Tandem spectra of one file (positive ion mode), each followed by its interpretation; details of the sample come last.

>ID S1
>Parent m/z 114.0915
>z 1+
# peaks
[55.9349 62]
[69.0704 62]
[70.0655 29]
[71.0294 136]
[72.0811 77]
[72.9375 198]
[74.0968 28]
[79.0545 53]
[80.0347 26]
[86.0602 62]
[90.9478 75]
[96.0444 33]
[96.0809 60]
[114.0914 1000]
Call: Composition C6H12NO+; not identified further. A better scan would help confirm this. tR 511 s.

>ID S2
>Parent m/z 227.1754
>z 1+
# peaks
[55.0548 135] "C4H7+"
[55.9350 83]
[81.0702 87] "C6H9+"
[90.9767 347]
[100.1121 1000] "C6H14N+"
[101.1155 83]
[119.9753 92]
[128.9508 220]
[135.9454 99]
[163.9403 541]
[181.9509 193]
[186.9559 83]
[209.1649 321] "C12H21N2O+ loss of H2O"
[227.1756 343] "C12H23N2O2+ (precursor)"
Call: Best ion formula, uncertain: C12H23N2O2+. tR 514 s.
Possible structures for C12H22N2O2 [M+H]+ (probability): 1,8-diazacyclotetradecane-2,7-dione, O=C1CCCCC(=O)NCCCCCCN1: 0.42; none of these: 0.58

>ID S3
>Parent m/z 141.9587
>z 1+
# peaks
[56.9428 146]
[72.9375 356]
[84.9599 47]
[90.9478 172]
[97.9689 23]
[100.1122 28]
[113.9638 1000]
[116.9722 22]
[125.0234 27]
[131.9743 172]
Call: Reads as inorganic or metal-containing ion. tR 514 s.

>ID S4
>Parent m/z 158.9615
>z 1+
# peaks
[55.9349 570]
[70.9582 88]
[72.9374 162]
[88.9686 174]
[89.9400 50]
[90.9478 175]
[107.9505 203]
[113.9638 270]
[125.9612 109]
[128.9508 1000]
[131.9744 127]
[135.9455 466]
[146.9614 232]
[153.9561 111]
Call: Reads as inorganic or metal-containing ion. tR 516 s.

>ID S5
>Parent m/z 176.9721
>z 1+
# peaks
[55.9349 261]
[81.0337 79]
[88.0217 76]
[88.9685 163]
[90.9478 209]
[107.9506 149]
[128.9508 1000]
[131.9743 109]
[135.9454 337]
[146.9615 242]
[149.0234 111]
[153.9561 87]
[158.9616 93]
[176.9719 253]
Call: Reads as inorganic or metal-containing ion. tR 517 s.

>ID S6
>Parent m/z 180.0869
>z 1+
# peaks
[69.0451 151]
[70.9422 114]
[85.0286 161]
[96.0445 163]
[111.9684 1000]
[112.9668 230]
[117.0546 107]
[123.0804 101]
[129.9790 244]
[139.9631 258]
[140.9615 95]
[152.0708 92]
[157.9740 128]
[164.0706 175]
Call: C6H14NO5+; most likely C6H13NO5 as [M+H]+. No structure assigned. Much of the strong signal is not assigned to this ion. tR 519 s.

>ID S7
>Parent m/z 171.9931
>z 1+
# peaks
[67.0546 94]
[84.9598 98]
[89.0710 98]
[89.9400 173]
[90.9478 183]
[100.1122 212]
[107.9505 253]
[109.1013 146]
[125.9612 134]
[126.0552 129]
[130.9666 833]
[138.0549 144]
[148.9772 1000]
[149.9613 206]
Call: Reads as iron adduct ion (FeC4H8N2O2+). tR 524 s.

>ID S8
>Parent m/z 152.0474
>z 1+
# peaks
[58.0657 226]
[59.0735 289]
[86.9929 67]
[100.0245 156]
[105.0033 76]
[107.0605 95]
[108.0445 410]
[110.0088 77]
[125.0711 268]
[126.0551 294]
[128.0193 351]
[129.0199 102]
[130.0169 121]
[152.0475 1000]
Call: Best ion formula, uncertain: C6H11KNO+. This ion alone may not settle the call. tR 526 s.

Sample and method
Organism or sample type: Homo sapiens
Mass spectrometer: Q Exactive
Material: human milk
Accession: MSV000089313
